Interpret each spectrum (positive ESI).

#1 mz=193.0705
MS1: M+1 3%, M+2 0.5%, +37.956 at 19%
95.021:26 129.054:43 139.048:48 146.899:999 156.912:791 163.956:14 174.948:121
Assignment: Ion formula probably C7H13O6+. This scan alone may not settle the call. Much of the strong signal is not assigned to this ion. Observed at 13.4 min. Energy setting: 35.

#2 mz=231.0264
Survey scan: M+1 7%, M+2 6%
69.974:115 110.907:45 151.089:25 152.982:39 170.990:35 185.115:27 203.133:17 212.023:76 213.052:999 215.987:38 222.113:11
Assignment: Ion formula probably C7H12KO6+. This ion alone may not settle the call. Much of the strong signal is not assigned to this ion. Observed at 13.5 min. Energy setting: 35.

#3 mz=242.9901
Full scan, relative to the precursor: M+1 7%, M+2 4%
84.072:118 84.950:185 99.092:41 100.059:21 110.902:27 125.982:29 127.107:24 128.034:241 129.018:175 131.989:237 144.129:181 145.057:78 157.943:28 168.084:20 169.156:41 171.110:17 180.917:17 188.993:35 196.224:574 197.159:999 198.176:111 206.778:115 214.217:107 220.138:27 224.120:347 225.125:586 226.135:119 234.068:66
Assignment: No confident match or formula. Observed at 14.5 min. Energy setting: 35.

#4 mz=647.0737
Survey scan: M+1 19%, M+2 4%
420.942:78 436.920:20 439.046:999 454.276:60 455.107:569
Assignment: Ranked ion formulas (unconfirmed): C16H29N2O21P2+ (90% of fragment height). Observed at 15.3 min. Energy setting: 35.

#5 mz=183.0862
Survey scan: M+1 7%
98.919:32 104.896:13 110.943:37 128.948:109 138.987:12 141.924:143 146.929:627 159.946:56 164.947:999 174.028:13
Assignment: Ion formula probably C6H15O6+. This scan alone may not settle the call. Much of the strong signal is not assigned to this ion. Observed at 16.7 min. Energy setting: 35.

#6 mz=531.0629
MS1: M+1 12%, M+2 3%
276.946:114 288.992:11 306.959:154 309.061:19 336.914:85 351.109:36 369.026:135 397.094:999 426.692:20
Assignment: Not annotated. Observed at 16.7 min. Energy setting: 35.

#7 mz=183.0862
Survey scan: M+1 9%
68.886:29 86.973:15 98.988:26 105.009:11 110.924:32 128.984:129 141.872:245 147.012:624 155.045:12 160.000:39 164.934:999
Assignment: Ion formula probably C6H15O6+. This scan alone may not settle the call. Much of the strong signal is not assigned to this ion. Observed at 17.1 min. Energy setting: 35.

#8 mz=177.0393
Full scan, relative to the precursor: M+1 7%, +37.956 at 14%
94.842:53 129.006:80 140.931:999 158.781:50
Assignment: Ion formula probably C6H9O6+. Much of the strong signal is not assigned to this ion. Observed at 18.7 min. Energy setting: 35.

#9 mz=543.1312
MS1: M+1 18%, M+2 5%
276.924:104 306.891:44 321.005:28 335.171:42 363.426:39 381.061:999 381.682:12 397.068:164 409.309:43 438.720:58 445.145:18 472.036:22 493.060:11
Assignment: Ranked ion formulas (unconfirmed): C19H31N2O12S2+ (65% of fragment height). Observed at 19.7 min. Energy setting: 35.

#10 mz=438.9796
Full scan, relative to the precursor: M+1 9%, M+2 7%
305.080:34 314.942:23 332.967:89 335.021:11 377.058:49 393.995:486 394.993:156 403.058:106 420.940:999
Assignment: Likely inorganic or metal-containing ion. This scan alone may not settle the call. (p = 0.78). Observed at 20.4 min. Energy setting: 35.

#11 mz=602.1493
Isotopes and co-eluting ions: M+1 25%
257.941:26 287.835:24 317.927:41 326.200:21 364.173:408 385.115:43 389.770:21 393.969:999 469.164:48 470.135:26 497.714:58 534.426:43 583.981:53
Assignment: Ranked ion formulas (unconfirmed): C20H34N3O14P2+ (74% of fragment height). Observed at 22.1 min. Energy setting: 35.

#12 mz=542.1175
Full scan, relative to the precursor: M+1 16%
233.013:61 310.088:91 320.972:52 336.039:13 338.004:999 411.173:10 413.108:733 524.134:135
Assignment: Ranked ion formulas (unconfirmed): C19H28NO15S+ (85% of fragment height); C19H30NO13P2+ (89% of fragment height). Observed at 23.5 min. Energy setting: 35.

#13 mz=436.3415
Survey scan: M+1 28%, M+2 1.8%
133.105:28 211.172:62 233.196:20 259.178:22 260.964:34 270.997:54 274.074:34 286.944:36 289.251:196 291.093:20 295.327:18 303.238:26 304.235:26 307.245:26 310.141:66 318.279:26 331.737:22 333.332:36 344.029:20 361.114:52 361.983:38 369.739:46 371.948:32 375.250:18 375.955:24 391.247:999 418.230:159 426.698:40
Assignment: Ion formula probably C26H46NO4+. Much of the strong signal is not assigned to this ion. Observed at 24.3 min. Energy setting: 35.

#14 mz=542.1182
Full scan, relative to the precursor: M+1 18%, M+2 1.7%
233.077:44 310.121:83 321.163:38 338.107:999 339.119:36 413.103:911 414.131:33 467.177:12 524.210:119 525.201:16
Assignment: Ranked ion formulas (unconfirmed): C24H26NNaO10P+ (84% of fragment height). Observed at 26.1 min. Energy setting: 35.

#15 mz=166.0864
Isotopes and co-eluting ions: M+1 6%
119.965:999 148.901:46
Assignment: Ion formula probably C9H12NO2+. This scan alone may not settle the call. Much of the strong signal is not assigned to this ion. Observed at 28.9 min. Energy setting: 35.

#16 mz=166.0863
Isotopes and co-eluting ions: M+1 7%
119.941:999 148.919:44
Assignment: Ion formula probably C9H12NO2+. This scan alone may not settle the call. Much of the strong signal is not assigned to this ion. Observed at 28.9 min. Energy setting: 35.

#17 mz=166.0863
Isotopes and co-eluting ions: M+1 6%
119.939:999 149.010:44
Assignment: Ion formula probably C9H12NO2+. Much of the strong signal is not assigned to this ion. Observed at 28.9 min. Energy setting: 35.

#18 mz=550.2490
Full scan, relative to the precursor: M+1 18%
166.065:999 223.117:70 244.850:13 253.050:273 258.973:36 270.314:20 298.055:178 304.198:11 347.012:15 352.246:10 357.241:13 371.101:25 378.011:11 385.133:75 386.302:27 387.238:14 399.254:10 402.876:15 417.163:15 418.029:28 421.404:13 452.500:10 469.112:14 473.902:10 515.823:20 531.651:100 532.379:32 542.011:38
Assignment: Ranked ion formulas (unconfirmed): C24H40NO13+ (58% of fragment height). The first would be C24H36O13 as [M+NH4]+. If C24H40NO13+: fragments: 385.133 C14H25O12+, 298.055 C12H12NO8+, 253.050 C15H9O4+, 166.065 C12H8N+. Observed at 28.9 min. Energy setting: 35.

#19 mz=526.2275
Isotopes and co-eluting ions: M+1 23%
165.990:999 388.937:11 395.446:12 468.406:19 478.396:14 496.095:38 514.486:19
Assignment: Ranked ion formulas (unconfirmed): C25H36NO11+ (55% of fragment height). Observed at 29.0 min. Energy setting: 35.

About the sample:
Listed for the study as a whole: Petroselinum crispum, blank sample
MS platform: LTQ-FT (Thermo Fisher Scientific)
Sample: tissue: shoot; organism: Petroselinum crispum; cultivar: Paramount; treatment: cultivation shelf grown, 34S labeled
Project: LC-MS analysis of parsley
